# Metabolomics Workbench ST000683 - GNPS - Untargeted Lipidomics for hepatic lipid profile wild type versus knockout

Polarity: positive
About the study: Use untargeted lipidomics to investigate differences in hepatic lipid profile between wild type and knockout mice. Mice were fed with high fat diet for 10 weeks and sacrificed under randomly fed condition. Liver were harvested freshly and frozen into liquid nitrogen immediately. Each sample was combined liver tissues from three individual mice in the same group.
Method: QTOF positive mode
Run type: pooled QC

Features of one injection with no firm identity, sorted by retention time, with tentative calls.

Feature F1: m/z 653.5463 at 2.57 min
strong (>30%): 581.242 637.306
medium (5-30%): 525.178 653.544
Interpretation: Tentative composition C38H73N2O6+. Another ion of the same compound would help confirm this. Some main peaks are unassigned, so the spectrum may be mixed.

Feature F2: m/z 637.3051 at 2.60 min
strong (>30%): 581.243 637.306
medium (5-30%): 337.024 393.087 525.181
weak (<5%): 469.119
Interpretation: Tentative composition C33H51O8P2+. Another ion of the same compound would help confirm this.
Assigned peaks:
- m/z 637.306 precursor
- m/z 581.243 C29H43O8P2+ loss of C4H8
- m/z 525.181 C25H35O8P2+ loss of C8H16
- m/z 469.119 C21H27O8P2+ loss of C12H24
- m/z 393.087 C15H23O8P2+
- m/z 337.024 C11H15O8P2+

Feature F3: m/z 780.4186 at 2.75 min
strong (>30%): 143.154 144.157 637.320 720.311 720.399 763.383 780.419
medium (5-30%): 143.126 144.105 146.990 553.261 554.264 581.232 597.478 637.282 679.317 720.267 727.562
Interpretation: Losses from the precursor: C2H4O2 to 720.399. By mass alone: 143.154 C8H19N2+. No confident formula. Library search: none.
